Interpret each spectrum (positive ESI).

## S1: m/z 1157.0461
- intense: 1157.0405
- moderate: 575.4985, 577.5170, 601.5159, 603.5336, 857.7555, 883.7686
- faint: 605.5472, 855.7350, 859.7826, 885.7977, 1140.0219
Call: Ion C73H138NO8+, likely [M+NH4]+ of C73H134O8; structure open. Eluted at 11.3 min.

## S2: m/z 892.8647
- intense: 593.5840 [C39H77O3+], 619.6017 [C41H79O3+]
- moderate: 577.5190, 591.5644, 591.5878, 621.6151 [C41H81O3+], 647.6340 [C43H83O3+], 709.6067, 810.5906, 827.6489, 833.6062, 857.6821, 857.7178, 875.8440 [C57H111O5+ (NH3 lost)]
- faint: 563.5383 [C37H71O3+], 810.6267
Call: Tentative composition C57H114NO5+. Eluted at 11.5 min.

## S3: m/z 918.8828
- intense: 619.5999 [C41H79O3+]
- moderate: 603.5336, 621.6135 [C41H81O3+], 645.6174 [C43H81O3+], 647.6272, 831.5841, 836.6727, 901.8488
- faint: 591.5628
Call: Tentative composition C59H116NO5+. Eluted at 11.5 min.

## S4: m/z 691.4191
- intense: 301.1393 [C16H22NaO4+], 413.2670, 691.4189 [C40H60NaO8+ (precursor)]
Call: Tentative composition C40H60NaO8+. This scan alone may not settle the call. Eluted at 11.3 min.

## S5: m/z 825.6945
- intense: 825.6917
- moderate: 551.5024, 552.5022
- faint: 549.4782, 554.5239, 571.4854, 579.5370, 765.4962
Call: Tentative composition C53H93O6+. Eluted at 11.3 min.

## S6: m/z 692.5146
- intense: 301.1432, 413.2667 [C19H42O7P+], 414.2683, 577.5191
- moderate: 302.1441
Call: Tentative composition C37H75NO8P+. Likely class: Glycerophospholipids. Eluted at 11.4 min.

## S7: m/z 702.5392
- intense: 702.5423 [C39H77NO7P+ (precursor)]
- moderate: 313.2745 [C19H37O3+], 339.2912 [C21H39O3+], 364.2575, 419.2555 [C21H40O6P+], 561.5368 [C34H74O3P+ (C5H3NO4 lost)]
- faint: 265.2505 [C18H33O+], 266.2809, 284.2932, 292.3068, 339.3134, 390.2693, 390.2922, 392.2984, 419.2757, 462.3074, 604.5381 [C35H75NO4P+ (C4H2O3 lost)], 604.5693 [C39H74NO3+ (H3PO4 lost)], 661.6054, 684.5170, 684.5547, 685.4911, 685.5308, 700.2905
Call: Ion C39H77NO7P+, likely [M+H]+ of C39H76NO7P; structure open. Likely class: Glycerophospholipids. Eluted at 11.3 min.

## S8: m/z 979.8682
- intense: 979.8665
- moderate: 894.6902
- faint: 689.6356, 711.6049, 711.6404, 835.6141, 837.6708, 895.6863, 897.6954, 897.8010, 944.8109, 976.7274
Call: Tentative composition C62H116NaO6+. This ion alone may not settle the call. Eluted at 11.5 min.

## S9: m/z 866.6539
- intense: 579.5323, 866.6619 [C48H94NNaO8P+ (precursor)]
- moderate: 593.5873 [C39H77O3+], 807.5850 [C45H85NaO8P+ (C3H9N lost)]
- faint: 551.5038, 565.5592 [C37H73O3+], 661.6176, 683.5989, 849.8223
Call: A weak lead: PC 40:1, C48H94NO8P, [M+Na]+. This scan alone may not settle the call. Eluted at 11.4 min.

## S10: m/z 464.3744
- intense: 74.0978 [C4H12N+], 464.3726 [C28H50NO4+ (precursor)]
- moderate: 343.0110, 429.0938, 429.2390, 447.1130
- faint: 88.1160, 207.0312, 341.0129, 429.0704
Call: Tentative composition C28H50NO4+. Likely class: Steroids and steroid derivatives. Eluted at 11.3 min.

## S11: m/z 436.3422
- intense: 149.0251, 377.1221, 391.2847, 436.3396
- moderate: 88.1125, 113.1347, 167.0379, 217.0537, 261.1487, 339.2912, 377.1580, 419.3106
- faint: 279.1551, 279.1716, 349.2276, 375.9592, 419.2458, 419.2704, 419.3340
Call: Composition C26H46NO4+; not identified further. This scan alone may not settle the call. Eluted at 11.3 min.

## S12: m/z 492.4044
- intense: 102.1282 [C6H16N+], 492.4056 [C30H54NO4+ (precursor)]
- faint: 404.3907 [C27H50NO+ (C3H4O3 lost)]
Call: Tentative composition C30H54NO4+. Eluted at 11.3 min.

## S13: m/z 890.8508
- intense: 575.4996, 577.5153 [C37H69O4+], 591.5397 [C38H71O4+], 593.5870 [C39H77O3+], 603.5338, 617.5821 [C41H77O3+], 619.6027 [C41H79O3+], 803.5563
- moderate: 59.0631, 589.5524 [C39H73O3+], 592.5273 [C37H70NO4+], 605.5505 [C39H73O4+], 617.5388, 619.5710 [C40H75O4+], 774.5543, 803.5192, 808.5722, 832.6665, 855.7341, 873.7836, 873.8135, 873.8567, 873.8992
- faint: 547.4608, 561.5251 [C37H69O3+], 573.4854, 589.5263, 590.5140, 593.5344, 617.5126, 691.6505, 808.6057, 855.9133
Call: Tentative composition C57H112NO5+. Eluted at 11.3 min.

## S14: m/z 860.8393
- intense: 561.5588 [C38H73O2+], 675.6289 [C44H83O4+ (C12H27N lost)], 860.8456 [C56H110NO4+ (precursor)]
- moderate: 563.5769 [C38H75O2+], 587.5749 [C40H75O2+], 589.5904 [C40H77O2+]
- faint: 184.0726, 265.2510, 559.5319, 563.5010 [C36H67O4+], 575.5081, 587.5021, 589.5180, 601.5145, 661.6166, 687.6276, 843.8775
Call: Tentative composition C56H110NO4+. Eluted at 11.4 min.

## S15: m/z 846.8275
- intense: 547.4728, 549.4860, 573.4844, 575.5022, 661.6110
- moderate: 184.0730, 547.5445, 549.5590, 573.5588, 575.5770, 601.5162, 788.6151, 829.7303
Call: Tentative composition C55H108NO4+. This ion alone may not settle the call. Eluted at 11.3 min.

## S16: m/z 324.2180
- intense: 149.0237 [C8H5O3+ (C10H25NO lost)], 279.1584 [C16H23O4+ (C2H7N lost)], 324.2169 [C18H30NO4+ (precursor)]
- moderate: 86.0960 [C5H12N+], 205.0814, 307.2509
- faint: 88.1118 [C5H14N+], 102.1299, 121.0237, 205.0962, 205.1125, 263.9805, 264.0730
Call: Tentative composition C18H30NO4+. This scan alone may not settle the call. Eluted at 11.3 min.

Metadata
Species: Mus musculus
This injection: strain: C57BL/6; treatment: control diet; time: 24 weeks of age; material: sciatic nerve
Dataset: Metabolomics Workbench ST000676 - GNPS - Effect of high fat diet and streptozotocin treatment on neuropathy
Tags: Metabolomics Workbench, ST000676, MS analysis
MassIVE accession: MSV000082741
